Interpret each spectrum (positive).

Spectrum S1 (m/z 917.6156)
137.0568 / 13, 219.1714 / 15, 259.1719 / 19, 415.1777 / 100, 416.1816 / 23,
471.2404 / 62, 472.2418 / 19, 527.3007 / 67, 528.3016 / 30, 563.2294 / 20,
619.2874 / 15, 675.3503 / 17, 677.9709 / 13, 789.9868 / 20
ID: Best ion formula, uncertain: C56H85O10+. A better scan would help confirm this. Elutes at 11.6 min.

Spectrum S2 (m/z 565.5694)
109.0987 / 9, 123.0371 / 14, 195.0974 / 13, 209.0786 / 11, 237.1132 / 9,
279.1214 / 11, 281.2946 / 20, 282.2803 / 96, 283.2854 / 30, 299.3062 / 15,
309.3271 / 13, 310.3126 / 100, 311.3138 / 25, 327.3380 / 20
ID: Best ion formula, uncertain: C36H73N2O2+. Elutes at 12.0 min.

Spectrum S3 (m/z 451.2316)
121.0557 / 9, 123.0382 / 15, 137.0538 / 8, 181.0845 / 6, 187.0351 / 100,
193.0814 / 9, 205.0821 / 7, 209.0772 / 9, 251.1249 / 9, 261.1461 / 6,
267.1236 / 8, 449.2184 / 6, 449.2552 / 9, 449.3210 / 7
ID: Best ion formula, uncertain: C22H36NaO8+. Elutes at 12.2 min.
Annotated peaks: 181.0845 = C10H13O3+; 187.0351 = C9H8NaO3+; 205.0821 = C10H14NaO3+; 209.0772 = C9H14NaO4+; 251.1249 = C12H20NaO4+; 261.1461 = C14H22NaO3+

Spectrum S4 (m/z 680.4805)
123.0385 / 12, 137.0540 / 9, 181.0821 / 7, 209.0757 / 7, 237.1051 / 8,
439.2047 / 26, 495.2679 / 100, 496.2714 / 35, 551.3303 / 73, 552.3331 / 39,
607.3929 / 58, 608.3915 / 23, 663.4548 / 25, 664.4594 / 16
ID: Best ion formula, uncertain: C42H67NO4P+. A better scan would help confirm this. Elutes at 13.7 min.

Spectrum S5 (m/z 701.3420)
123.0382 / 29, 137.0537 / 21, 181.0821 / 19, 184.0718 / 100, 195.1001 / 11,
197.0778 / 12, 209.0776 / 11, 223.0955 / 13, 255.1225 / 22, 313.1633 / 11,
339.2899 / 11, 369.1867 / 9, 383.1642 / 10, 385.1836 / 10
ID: Ranked ion formulas (unconfirmed): C42H48F3N2O2S+ (96% of fragment height). The first would be C42H47F3N2O2S as [M+H]+. If C42H48F3N2O2S+: peaks explained: 313.1633 C17H26FO2S+, 255.1225 C11H21F2O2S+, 195.1001 C9H17F2S+, 137.0537 C4H10FN2S+. Elutes at 13.9 min.

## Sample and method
Species: Homo sapiens
Mass spectrometer: maXis
Study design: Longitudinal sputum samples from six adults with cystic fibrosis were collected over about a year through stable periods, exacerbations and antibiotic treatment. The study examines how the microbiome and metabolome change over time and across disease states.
Material: sputum
Method: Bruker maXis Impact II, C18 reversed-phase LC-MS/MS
Extract: ethyl acetate and methanol
Clinical group: cystic fibrosis
Study: Longitudinal CF Sputum Samples
